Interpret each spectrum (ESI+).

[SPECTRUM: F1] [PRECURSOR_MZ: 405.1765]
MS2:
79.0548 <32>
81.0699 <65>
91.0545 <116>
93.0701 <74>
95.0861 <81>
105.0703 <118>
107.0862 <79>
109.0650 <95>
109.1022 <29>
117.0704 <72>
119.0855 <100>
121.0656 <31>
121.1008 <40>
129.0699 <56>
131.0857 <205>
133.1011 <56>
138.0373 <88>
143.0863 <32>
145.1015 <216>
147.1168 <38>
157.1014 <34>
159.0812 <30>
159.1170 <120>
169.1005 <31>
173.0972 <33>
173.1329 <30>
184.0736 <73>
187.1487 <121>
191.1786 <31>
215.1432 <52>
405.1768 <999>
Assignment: Losses from the precursor: C12H20O10 to 81.0699. Low-mass fragments fit 173.1329 C13H17+, 159.1170 C12H15+, 157.1014 C12H13+, 147.1168 C11H15+, 145.1015 C11H13+, 143.0863 C11H11+, 133.1011 C10H13+, 131.0857 C10H11+, 129.0699 C10H9+, 121.1008 C9H13+, 121.0656 C8H9O+, 119.0855 C9H11+, 117.0704 C9H9+, 109.1022 C8H13+, 107.0862 C8H11+, 105.0703 C8H9+, 95.0861 C7H11+, 93.0701 C7H9+, 91.0545 C7H7+, 81.0699 C6H9+, 79.0548 C6H7+. Commonly read as 91.0545 (benzyl or tropylium), though other structures fit. Formula candidates: C18H29O10+, score 0.48; C19H25N4O6+, score 0.14. Observed at 10.5 min.

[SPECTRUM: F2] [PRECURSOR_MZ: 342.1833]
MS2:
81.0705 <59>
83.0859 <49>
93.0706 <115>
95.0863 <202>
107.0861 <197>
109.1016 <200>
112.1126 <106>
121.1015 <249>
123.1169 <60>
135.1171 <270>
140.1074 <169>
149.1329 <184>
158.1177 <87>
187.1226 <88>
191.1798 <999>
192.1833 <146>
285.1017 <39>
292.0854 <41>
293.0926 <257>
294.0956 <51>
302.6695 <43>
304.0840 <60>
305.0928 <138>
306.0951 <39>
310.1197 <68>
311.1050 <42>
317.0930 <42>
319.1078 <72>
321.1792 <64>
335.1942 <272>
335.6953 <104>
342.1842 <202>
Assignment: Low-mass fragments fit 149.1329 C11H17+, 135.1171 C10H15+, 123.1169 C9H15+, 121.1015 C9H13+, 112.1126 C7H14N+, 109.1016 C8H13+, 107.0861 C8H11+, 95.0863 C7H11+, 93.0706 C7H9+, 81.0705 C6H9+. Formula candidates: C16H28N3O3S+, score 0.19. Observed at 10.5 min.

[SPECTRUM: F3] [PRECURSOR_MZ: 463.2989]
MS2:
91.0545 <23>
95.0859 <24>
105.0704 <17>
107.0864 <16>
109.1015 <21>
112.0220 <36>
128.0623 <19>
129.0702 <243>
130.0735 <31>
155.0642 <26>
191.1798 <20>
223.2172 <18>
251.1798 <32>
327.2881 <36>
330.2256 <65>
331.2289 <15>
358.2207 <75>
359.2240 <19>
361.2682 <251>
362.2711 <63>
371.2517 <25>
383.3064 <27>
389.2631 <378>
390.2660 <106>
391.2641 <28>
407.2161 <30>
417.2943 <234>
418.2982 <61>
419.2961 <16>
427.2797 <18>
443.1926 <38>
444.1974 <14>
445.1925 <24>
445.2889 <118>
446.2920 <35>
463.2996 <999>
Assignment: Likely formula C26H42N2O3S ([M+H]+, ion C26H43N2O3S+). Confidence 0.80. Observed at 10.5 min.
Fragment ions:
  463.2996: C26H43N2O3S+ (precursor)
  445.2889: C26H41N2O2S+ loss of H2O
  427.2797: C26H39N2OS+ loss of 2 H2O
  417.2943: C25H41N2OS+ loss of CH2O2
  391.2641: C24H39O2S+ loss of C2H4N2O
  389.2631: C23H37N2OS+ loss of C3H6O2
  371.2517: C23H35N2S+ loss of C3H8O3
  361.2682: C22H37N2S+
  358.2207: C22H32NOS+
  330.2256: C21H32NS+
  327.2881: C20H39O3+
  223.2172: C14H27N2+
  155.0642: C7H11N2S+
  129.0702: C10H9+
  112.0220: C5H6NS+
  109.1015: C8H13+
  107.0864: C8H11+
  105.0704: C8H9+
  95.0859: C7H11+
  91.0545: C7H7+

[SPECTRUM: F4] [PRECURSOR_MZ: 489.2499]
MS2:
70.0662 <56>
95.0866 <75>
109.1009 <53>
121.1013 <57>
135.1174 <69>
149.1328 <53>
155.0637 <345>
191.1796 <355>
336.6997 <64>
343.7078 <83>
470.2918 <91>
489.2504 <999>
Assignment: [M+Na]+ of C25H39ClN2O4; best candidate, uncertain: Smenamide D, COC1=CC(=O)N(C(=O)C(C)=CC(C)CCC(=CCl)CCCN(C)C(C)=O)C1CC(C)C. Likely class: Carboxylic acids and derivatives. Another ion of the same compound would help confirm this. Confidence 0.52. Observed at 10.6 min.
Fragment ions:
  489.2504: C25H39ClN2NaO4+ (precursor)
  149.1328: C11H17+
  135.1174: C10H15+
  121.1013: C9H13+
  109.1009: C8H13+
  95.0866: C7H11+
  70.0662: C4H8N+

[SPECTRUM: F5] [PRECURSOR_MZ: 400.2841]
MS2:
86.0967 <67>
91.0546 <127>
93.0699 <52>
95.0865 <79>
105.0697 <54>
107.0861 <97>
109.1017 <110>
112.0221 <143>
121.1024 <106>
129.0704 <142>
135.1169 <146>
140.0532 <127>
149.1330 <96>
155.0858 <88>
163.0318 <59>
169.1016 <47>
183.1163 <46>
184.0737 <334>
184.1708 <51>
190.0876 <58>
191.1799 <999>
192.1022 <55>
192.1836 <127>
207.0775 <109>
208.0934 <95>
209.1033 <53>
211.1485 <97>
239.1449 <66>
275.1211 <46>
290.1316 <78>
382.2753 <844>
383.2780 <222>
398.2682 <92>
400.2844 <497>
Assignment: Losses from the precursor: H2O to 382.2753. Low-mass fragments fit 155.0858 C12H11+, 149.1330 C11H17+, 135.1169 C10H15+, 129.0704 C10H9+, 109.1017 C8H13+, 107.0861 C8H11+, 105.0697 C8H9+, 95.0865 C7H11+, 93.0699 C7H9+, 91.0546 C7H7+, 86.0967 C5H12N+. Observed at 10.6 min.

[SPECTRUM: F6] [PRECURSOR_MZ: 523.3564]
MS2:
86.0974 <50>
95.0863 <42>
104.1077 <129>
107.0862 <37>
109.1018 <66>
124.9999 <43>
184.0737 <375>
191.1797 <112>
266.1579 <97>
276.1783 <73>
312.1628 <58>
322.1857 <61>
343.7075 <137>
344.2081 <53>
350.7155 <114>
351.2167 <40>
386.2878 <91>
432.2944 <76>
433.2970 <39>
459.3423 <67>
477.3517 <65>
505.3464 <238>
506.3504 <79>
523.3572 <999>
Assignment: Losses from the precursor: H2O to 505.3464, CH2O2 to 477.3517, CH2O2 + H2O to 459.3423, C3H9NO2 to 432.2944. Low-mass fragments fit 109.1018 C8H13+, 107.0862 C8H11+, 104.1077 C5H14NO+, 95.0863 C7H11+, 86.0974 C5H12N+. Commonly read as 104.1077 (choline), though other structures fit. Observed at 10.7 min.

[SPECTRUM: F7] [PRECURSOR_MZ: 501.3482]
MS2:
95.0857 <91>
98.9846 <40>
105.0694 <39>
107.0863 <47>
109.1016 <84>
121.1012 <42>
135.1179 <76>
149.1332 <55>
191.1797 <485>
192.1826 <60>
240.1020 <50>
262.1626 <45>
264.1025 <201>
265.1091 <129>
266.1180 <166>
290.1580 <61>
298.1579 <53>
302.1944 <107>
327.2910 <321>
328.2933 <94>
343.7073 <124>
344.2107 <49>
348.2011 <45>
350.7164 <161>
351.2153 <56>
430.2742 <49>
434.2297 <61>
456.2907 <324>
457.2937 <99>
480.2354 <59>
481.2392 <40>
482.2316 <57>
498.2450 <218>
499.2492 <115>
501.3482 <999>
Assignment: Losses from the precursor: C2H7N to 456.2907. Low-mass fragments fit 149.1332 C11H17+, 135.1179 C10H15+, 121.1012 C9H13+, 109.1016 C8H13+, 107.0863 C8H11+, 105.0694 C8H9+, 95.0857 C7H11+. Observed at 10.7 min.

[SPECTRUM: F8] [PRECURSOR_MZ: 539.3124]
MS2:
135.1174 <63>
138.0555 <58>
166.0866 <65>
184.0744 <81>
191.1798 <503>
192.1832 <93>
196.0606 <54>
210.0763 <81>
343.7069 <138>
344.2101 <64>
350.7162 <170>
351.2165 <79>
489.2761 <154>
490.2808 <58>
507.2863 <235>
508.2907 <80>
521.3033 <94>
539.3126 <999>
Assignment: Losses from the precursor: H2O to 521.3033, CH4O to 507.2863. Low-mass fragments fit 138.0555 C7H8NO2+, 135.1174 C10H15+. Observed at 10.7 min.

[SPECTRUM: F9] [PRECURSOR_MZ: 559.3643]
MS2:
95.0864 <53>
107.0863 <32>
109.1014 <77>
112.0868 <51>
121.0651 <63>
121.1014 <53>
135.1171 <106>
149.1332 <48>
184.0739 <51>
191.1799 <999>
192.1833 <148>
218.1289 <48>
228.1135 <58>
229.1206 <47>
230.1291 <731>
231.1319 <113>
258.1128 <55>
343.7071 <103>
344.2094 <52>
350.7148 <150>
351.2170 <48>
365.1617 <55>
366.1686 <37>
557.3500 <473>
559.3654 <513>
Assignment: Low-mass fragments fit 135.1171 C10H15+, 121.1014 C9H13+, 109.1014 C8H13+, 95.0864 C7H11+. Observed at 10.8 min.

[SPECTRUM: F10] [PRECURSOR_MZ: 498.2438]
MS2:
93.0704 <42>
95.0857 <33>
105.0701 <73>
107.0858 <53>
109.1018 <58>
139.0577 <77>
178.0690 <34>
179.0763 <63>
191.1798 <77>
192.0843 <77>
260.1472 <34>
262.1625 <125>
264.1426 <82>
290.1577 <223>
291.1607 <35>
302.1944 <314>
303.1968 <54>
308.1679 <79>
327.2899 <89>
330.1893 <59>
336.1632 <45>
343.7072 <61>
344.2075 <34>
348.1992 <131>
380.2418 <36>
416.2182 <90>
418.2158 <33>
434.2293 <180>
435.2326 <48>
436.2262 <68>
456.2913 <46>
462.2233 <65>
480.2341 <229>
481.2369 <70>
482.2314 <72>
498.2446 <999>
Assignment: Losses from the precursor: H2O to 480.2341, 2 H2O to 462.2233, CH2O2 + H2O to 434.2293. Low-mass fragments fit 109.1018 C8H13+, 107.0858 C8H11+, 105.0701 C8H9+, 95.0857 C7H11+, 93.0704 C7H9+. Formula candidates: C25H41NO5PS+, score 0.11. Observed at 10.8 min.

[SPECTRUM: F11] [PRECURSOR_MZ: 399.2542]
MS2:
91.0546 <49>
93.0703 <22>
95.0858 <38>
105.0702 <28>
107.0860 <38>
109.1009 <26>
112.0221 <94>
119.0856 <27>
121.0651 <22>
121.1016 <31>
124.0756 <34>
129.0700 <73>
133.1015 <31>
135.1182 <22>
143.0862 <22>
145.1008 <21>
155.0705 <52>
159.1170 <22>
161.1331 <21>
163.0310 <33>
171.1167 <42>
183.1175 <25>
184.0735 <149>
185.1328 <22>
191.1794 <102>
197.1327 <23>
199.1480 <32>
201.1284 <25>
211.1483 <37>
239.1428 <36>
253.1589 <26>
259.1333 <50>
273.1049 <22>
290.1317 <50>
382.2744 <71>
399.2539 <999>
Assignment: Low-mass fragments fit 171.1167 C13H15+, 161.1331 C12H17+, 159.1170 C12H15+, 145.1008 C11H13+, 143.0862 C11H11+, 133.1015 C10H13+, 129.0700 C10H9+, 121.1016 C9H13+, 119.0856 C9H11+, 109.1009 C8H13+, 107.0860 C8H11+, 105.0702 C8H9+, 95.0858 C7H11+, 93.0703 C7H9+, 91.0546 C7H7+. Commonly read as 91.0546 (benzyl or tropylium), though other structures fit. Observed at 10.8 min.

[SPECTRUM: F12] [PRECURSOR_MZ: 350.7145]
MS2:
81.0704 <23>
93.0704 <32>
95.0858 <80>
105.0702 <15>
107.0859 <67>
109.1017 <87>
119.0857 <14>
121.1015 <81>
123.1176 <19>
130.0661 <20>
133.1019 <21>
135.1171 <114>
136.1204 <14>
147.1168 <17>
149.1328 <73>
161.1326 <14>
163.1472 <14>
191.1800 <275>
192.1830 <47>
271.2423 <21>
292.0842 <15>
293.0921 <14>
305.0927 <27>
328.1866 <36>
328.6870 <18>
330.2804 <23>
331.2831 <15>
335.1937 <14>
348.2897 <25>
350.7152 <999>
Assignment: Low-mass fragments fit 149.1328 C11H17+, 147.1168 C11H15+, 135.1171 C10H15+, 133.1019 C10H13+, 130.0661 C9H8N+, 123.1176 C9H15+, 121.1015 C9H13+, 119.0857 C9H11+, 109.1017 C8H13+, 107.0859 C8H11+, 105.0702 C8H9+, 95.0858 C7H11+, 93.0704 C7H9+, 81.0704 C6H9+. Observed at 10.8 min.

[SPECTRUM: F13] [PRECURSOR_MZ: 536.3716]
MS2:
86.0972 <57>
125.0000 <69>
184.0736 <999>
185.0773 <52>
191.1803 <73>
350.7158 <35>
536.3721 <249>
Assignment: Likely formula C27H54NO7P ([M+H]+, ion C27H55NO7P+). Likely class: Glycerophospholipids. Confidence 0.94. Observed at 10.8 min.
Fragment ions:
  536.3721: C27H55NO7P+ (precursor)
  184.0736: C5H15NO4P+
  125.0000: C2H6O4P+
  86.0972: C5H12N+

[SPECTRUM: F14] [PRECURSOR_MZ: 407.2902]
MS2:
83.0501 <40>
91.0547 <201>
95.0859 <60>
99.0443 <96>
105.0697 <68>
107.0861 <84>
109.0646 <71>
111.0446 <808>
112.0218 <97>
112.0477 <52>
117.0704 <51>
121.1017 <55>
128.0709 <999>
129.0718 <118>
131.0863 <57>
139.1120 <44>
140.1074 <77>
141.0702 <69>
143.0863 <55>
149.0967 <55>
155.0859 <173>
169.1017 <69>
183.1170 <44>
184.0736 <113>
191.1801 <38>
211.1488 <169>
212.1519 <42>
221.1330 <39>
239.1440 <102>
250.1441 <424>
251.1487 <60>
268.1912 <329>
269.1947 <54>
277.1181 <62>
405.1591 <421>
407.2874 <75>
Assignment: [M+H]+ of C23H38N2O4; best candidate, uncertain: Ypaoamide B, COC(=CC(=O)N1C(=O)C=CC1CC(C)C)CCNC(=O)CCCCC(C)(C)C. Likely class: Carboxylic acids and derivatives. Confidence 0.59. Observed at 10.9 min.
Chance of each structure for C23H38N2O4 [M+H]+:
  Ypaoamide B, COC(=CC(=O)N1C(=O)C=CC1CC(C)C)CCNC(=O)CCCCC(C)(C)C, p=59%
  other, p=41%
Fragment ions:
  407.2874: C23H39N2O4+ (precursor)
  268.1912: C15H26NO3+
  250.1441: C14H20NO3+
  211.1488: C16H19+
  184.0736: C9H12O4+•
  183.1170: C14H15+
  169.1017: C13H13+
  155.0859: C12H11+
  149.0967: C10H13O+
  143.0863: C11H11+
  141.0702: C11H9+
  140.1074: C8H14NO+
  139.1120: C9H15O+
  131.0863: C10H11+
  128.0709: C6H10NO2+
  121.1017: C9H13+
  117.0704: C9H9+
  111.0446: C6H7O2+
  109.0646: C7H9O+
  107.0861: C8H11+
  105.0697: C8H9+
  99.0443: C5H7O2+
  95.0859: C7H11+
  91.0547: C7H7+
  83.0501: C5H7O+

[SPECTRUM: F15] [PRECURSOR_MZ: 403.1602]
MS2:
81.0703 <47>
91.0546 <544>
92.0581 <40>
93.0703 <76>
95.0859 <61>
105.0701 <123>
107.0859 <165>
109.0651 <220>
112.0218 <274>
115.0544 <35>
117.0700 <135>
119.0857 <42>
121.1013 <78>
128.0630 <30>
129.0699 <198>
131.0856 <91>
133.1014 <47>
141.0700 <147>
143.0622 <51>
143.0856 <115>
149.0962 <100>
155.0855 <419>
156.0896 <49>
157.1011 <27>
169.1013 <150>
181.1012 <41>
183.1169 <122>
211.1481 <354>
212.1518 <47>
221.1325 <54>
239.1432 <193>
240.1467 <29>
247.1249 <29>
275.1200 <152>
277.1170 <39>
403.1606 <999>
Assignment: [M+H]+ of C22H27ClN2OS; best candidate, uncertain: Isoconulothiazole B, CC(=CC(C)CCC(=CCl)Cc1ccccc1)C(=O)NC(C)c1nccs1. Confidence 0.60. Observed at 10.9 min.
Chance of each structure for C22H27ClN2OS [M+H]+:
  Isoconulothiazole B, CC(=CC(C)CCC(=CCl)Cc1ccccc1)C(=O)NC(C)c1nccs1, p=60%
  other, p=40%
Fragment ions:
  403.1606: C22H28ClN2OS+ (precursor)
  239.1432: C17H19O+
  221.1325: C17H17+
  211.1481: C16H19+
  183.1169: C14H15+
  181.1012: C14H13+
  169.1013: C13H13+
  157.1011: C12H13+
  155.0855: C12H11+
  149.0962: C10H13O+
  143.0856: C11H11+
  143.0622: C8H12Cl+
  141.0700: C11H9+
  133.1014: C10H13+
  131.0856: C10H11+
  129.0699: C10H9+
  121.1013: C9H13+
  119.0857: C9H11+
  117.0700: C9H9+
  115.0544: C9H7+
  112.0218: C5H6NS+
  109.0651: C7H9O+
  107.0859: C8H11+
  105.0701: C8H9+
  95.0859: C7H11+
  93.0703: C7H9+
  91.0546: C7H7+
  81.0703: C6H9+

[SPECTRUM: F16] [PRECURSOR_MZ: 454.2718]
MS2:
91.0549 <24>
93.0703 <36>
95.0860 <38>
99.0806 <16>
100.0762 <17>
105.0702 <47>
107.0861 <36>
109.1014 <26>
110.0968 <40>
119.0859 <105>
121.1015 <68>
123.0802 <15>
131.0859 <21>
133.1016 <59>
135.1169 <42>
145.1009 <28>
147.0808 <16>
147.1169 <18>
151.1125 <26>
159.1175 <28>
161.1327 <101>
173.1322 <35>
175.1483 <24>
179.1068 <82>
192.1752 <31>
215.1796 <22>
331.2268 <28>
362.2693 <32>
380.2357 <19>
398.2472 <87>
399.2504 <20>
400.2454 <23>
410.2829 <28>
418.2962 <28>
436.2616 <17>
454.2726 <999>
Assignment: Losses from the precursor: H2O to 436.2616, CO2 to 410.2829. Formula candidates: C31H36NO2+, score 0.69. If right, neutral C31H35NO2, [M+H]+. Assuming C31H36NO2+: fragment formulas: 436.2616 C31H34NO+, 410.2829 C30H36N+, 398.2472 C28H32NO+, 380.2357 C28H30N+, 215.1796 C16H23+, 192.1752 C13H22N+, 179.1068 C11H15O2+, 175.1483 C13H19+, 173.1322 C13H17+, 161.1327 C12H17+, 159.1175 C12H15+, 151.1125 C10H15O+, 147.1169 C11H15+, 147.0808 C10H11O+, 145.1009 C11H13+, 135.1169 C10H15+, 133.1016 C10H13+, 131.0859 C10H11+, 123.0802 C8H11O+, 121.1015 C9H13+, 119.0859 C9H11+, 110.0968 C7H12N+, 109.1014 C8H13+, 107.0861 C8H11+, 105.0702 C8H9+, 100.0762 C5H10NO+, 99.0806 C6H11O+, 95.0860 C7H11+, 93.0703 C7H9+, 91.0549 C7H7+. Observed at 11.0 min.

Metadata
Organism or sample type: Smenospongia (sponge)
Study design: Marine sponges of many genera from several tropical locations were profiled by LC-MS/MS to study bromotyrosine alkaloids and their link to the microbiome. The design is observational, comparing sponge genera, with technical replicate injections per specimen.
Extract: dichloromethane-methanol (1:1)
Setting: Florida Keys
Method: C18 reversed phase, positive ESI, Bruker ImpactII Qq-TOF
Material: frozen sponge tissue
Title: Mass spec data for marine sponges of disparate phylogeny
